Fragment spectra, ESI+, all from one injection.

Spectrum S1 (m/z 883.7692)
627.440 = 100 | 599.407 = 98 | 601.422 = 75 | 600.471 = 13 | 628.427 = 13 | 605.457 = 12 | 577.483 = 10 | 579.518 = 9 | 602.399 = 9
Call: The ion is C55H104NaO6+. This scan alone may not settle the call. Much of the strong signal is not assigned to this ion. Elutes at 1701 s.

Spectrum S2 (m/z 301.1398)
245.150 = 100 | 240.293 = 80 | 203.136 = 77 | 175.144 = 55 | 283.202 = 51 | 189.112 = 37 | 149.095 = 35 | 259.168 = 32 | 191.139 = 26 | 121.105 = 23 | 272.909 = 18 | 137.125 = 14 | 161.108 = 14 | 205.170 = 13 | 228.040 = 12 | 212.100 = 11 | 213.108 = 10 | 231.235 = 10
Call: Best ion formula, uncertain: C16H22NaO4+. Elutes at 1736 s.

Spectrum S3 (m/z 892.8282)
591.529 = 100 | 593.503 = 92 (C36H67NO5+•) | 605.548 = 77 (C39H73O4+) | 619.525 = 28 | 577.502 = 16 | 579.489 = 11 | 875.775 = 8 | 607.548 = 6 | 563.498 = 4
Call: The ion is C56H110NO6+. Likely class: Glycerolipids. This scan alone may not settle the call. Elutes at 1716 s.

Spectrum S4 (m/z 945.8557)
927.762 = 100 | 648.649 = 92 | 928.810 = 90 | 646.670 = 79 | 885.700 = 70 | 602.569 = 66 (C36H76NO5+) | 604.616 = 41 | 575.632 = 41 | 645.582 = 37 (C42H77O4+) | 647.663 = 26 | 665.708 = 23 | 616.508 = 22 (C39H68O5+•) | 623.525 = 21 (C38H71O6+) | 664.625 = 20 (C42H82NO4+) | 860.855 = 20 | 573.691 = 18 | 672.602 = 17 | 603.525 = 14
Call: Best ion formula, uncertain: C59H113N2O6+. This ion alone may not settle the call. Elutes at 1701 s.

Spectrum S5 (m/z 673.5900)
673.589 = 100 (precursor) | 305.245 = 66 (C18H34NaO2+) | 369.351 = 13 (C27H45+) | 161.132 = 3 (C12H17+) | 147.117 = 3
Call: Likely formula C45H78O2 ([M+Na]+, ion C45H78NaO2+). Likely class: Steroids and steroid derivatives. Elutes at 1719 s.

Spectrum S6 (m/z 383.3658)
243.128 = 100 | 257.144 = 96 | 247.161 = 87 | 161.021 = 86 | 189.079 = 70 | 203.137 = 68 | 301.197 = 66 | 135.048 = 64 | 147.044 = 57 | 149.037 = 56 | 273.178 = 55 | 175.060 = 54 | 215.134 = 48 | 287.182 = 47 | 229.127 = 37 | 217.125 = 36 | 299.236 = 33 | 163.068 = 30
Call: The ion is C28H47+. This scan alone may not settle the call. Much of the strong signal is not assigned to this ion. Elutes at 1737 s.

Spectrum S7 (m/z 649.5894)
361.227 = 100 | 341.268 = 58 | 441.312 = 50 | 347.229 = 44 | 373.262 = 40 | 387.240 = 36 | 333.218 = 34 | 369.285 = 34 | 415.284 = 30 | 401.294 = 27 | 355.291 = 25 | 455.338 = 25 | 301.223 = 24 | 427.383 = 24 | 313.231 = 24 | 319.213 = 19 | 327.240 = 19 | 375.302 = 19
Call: Best ion formula, uncertain: C45H77O2+. This scan alone may not settle the call. Much of the strong signal is not assigned to this ion. Elutes at 1692 s.

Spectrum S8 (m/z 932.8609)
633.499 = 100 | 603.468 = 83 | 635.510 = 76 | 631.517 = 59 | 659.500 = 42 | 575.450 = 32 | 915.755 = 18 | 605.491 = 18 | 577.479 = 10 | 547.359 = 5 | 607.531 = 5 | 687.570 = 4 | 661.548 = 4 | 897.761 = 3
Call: Best ion formula, uncertain: C59H114NO6+. Much of the strong signal is not assigned to this ion. Elutes at 1733 s.

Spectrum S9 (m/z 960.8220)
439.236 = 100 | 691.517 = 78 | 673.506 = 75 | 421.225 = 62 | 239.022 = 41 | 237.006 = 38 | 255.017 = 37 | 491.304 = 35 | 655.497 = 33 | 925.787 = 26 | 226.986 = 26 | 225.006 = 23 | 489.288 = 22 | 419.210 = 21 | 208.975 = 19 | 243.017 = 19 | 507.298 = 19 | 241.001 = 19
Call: Neutral losses: H2O + NH3 to 925.787. Elutes at 1739 s.

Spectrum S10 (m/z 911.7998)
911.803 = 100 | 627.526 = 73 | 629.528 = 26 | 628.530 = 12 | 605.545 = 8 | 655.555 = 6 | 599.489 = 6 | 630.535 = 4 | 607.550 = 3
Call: The ion is C57H108NaO6+. This ion alone may not settle the call. Elutes at 1729 s.

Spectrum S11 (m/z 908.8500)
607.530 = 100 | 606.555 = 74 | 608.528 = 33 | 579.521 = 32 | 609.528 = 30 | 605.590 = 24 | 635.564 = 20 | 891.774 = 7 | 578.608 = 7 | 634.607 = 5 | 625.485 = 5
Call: Best ion formula, uncertain: C57H112NO6+. The selected precursor is its M+2 isotope peak. Elutes at 1730 s.

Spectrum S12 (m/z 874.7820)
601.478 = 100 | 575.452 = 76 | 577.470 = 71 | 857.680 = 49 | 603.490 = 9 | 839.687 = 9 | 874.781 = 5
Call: Best ion formula, uncertain: C55H104NO6+. Much of the strong signal is not assigned to this ion. Elutes at 1741 s.

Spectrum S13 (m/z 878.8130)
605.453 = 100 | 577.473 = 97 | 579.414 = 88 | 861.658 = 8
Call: Best ion formula, uncertain: C55H108NO6+. Much of the strong signal is not assigned to this ion. Elutes at 1699 s.

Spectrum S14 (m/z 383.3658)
383.367 = 100 (precursor) | 161.132 = 13 (C12H17+) | 147.117 = 12 (C11H15+) | 135.117 = 10 (C10H15+) | 175.148 = 7 (C13H19+) | 149.132 = 6 (C11H17+) | 243.210 = 6 (C18H27+ (loss of C10H20)) | 109.101 = 5 (C8H13+) | 257.226 = 5 (C19H29+ (loss of C9H18)) | 215.179 = 5 (C16H23+ (loss of C12H24)) | 273.257 = 4 (C20H33+ (loss of C8H14)) | 95.085 = 4 (C7H11+) | 189.164 = 4 (C14H21+ (loss of C14H26)) | 203.179 = 4 (C15H23+ (loss of C13H24)) | 301.289 = 4 (C22H37+ (loss of C6H10)) | 163.148 = 4 (C12H19+) | 123.117 = 3 (C9H15+) | 247.242 = 3 (C18H31+ (loss of C10H16))
Call: The ion is C28H47+. Likely class: Steroids and steroid derivatives. Elutes at 1703 s.
Ranked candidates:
0.30 Campesterol, CC(C)C(C)CCC(C)C1CCC2C3CC=C4CC(O)CCC4(C)C3CCC12C as [M+H-H2O]+
0.04 6alpha-hydroxycampestanol, CC(C)C(C)CCC(C)C1CCC2C3CC(O)C4CC(O)CCC4(C)C3CCC12C as [M+H-2H2O]+
0.66 something else

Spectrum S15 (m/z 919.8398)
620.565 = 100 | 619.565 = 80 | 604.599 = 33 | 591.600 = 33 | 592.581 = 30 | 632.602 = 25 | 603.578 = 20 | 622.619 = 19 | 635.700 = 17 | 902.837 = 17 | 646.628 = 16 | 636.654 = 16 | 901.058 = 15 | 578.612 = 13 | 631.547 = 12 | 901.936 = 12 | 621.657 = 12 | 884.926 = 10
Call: Best ion formula, uncertain: C57H111N2O6+. This ion alone may not settle the call. Elutes at 1704 s.

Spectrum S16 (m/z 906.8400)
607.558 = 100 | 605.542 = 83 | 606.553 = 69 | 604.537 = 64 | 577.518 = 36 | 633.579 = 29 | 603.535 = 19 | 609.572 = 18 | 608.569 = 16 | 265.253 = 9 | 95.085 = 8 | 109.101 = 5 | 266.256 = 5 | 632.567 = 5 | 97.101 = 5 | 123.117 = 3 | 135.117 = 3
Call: Best ion formula, uncertain: C57H110NO6+. The selected precursor is its M+2 isotope peak. Elutes at 1708 s.

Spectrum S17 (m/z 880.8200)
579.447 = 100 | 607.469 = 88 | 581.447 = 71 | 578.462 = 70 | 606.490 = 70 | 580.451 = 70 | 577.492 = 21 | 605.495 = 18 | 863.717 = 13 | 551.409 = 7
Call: Best ion formula, uncertain: C55H108NO6+. The selected precursor is its M+2 isotope peak. Elutes at 1700 s.

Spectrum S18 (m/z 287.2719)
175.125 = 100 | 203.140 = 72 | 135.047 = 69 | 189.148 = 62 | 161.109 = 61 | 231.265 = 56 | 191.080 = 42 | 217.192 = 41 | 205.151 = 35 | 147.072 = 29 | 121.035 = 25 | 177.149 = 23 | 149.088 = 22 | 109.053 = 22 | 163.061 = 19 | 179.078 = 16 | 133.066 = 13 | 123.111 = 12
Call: The ion is C21H35+. This scan alone may not settle the call. Much of the strong signal is not assigned to this ion. Elutes at 1695 s.

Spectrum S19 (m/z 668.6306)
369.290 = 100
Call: Best ion formula, uncertain: C45H82NO2+. This scan alone may not settle the call. Much of the strong signal is not assigned to this ion. Elutes at 1718 s.

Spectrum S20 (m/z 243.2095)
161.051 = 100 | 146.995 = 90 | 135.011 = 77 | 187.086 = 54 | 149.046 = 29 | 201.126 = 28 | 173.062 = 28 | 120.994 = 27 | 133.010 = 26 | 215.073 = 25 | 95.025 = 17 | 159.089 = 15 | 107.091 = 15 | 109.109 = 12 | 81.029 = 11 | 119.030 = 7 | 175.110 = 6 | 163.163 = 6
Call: The ion is C18H27+. This scan alone may not settle the call. Much of the strong signal is not assigned to this ion. Elutes at 1692 s.

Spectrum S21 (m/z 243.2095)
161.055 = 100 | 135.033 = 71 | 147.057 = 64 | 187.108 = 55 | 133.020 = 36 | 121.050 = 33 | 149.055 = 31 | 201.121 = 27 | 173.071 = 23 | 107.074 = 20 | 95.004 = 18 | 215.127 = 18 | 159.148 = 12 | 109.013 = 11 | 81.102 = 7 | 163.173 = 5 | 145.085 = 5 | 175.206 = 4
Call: The ion is C18H27+. This scan alone may not settle the call. Much of the strong signal is not assigned to this ion. Elutes at 1725 s.

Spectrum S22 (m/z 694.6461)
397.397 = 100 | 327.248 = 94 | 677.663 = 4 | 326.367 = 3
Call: Best ion formula, uncertain: C47H84NO2+. This scan alone may not settle the call. Much of the strong signal is not assigned to this ion. Elutes at 1712 s.

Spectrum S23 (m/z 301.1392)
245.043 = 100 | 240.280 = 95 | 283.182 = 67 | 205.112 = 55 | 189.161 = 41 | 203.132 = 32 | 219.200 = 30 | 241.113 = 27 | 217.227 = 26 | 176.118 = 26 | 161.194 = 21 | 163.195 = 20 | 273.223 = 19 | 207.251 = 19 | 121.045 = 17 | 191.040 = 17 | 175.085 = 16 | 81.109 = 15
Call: Best ion formula, uncertain: C16H22NaO4+. This scan alone may not settle the call. Much of the strong signal is not assigned to this ion. Elutes at 1712 s.

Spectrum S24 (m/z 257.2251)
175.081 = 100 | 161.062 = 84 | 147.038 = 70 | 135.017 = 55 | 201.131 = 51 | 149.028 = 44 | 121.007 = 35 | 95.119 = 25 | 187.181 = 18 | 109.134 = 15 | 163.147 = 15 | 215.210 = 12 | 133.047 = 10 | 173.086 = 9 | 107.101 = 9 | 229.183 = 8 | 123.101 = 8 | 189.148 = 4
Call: The ion is C19H29+. This scan alone may not settle the call. Much of the strong signal is not assigned to this ion. Elutes at 1692 s.

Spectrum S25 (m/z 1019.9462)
1019.951 = 100 (precursor) | 369.351 = 40 (C27H45+) | 147.116 = 13 (C11H15+) | 109.101 = 13 (C8H13+) | 135.117 = 13 (C10H15+) | 161.132 = 12 (C12H17+) | 737.693 = 10 (C54H89+) | 95.085 = 10 (C7H11+) | 689.625 = 10 (C48H81O2+) | 149.132 = 10 (C11H17+) | 175.148 = 8 (C13H19+) | 743.670 = 8 (C52H87O2+) | 697.671 = 7 | 259.241 = 7 (C19H31+) | 203.180 = 6 (C15H23+) | 123.117 = 6 (C9H15+) | 121.101 = 6 (C9H13+) | 215.180 = 6 (C16H23+)
Call: Best ion formula, uncertain: C72H123O2+. This scan alone may not settle the call. Elutes at 1721 s.
Ranked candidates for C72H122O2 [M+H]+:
0.25 CC(C)CCCC(C)C1CCC2C3CC=C4CC(CCCCCCCCC=CCCCCCCCC(=O)OC5CCC6(C)C(=CCC7C6CCC6(C)C(C(C)CCCC(C)C)CCC76)C5)CCC4(C)C3CCC12C
0.75 something else

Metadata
Organism or sample type: Homo sapiens
Acquired on: LTQ Velos ETD
Method: LC-MS/MS lipidomics positive mode
Material: blood plasma
Clinical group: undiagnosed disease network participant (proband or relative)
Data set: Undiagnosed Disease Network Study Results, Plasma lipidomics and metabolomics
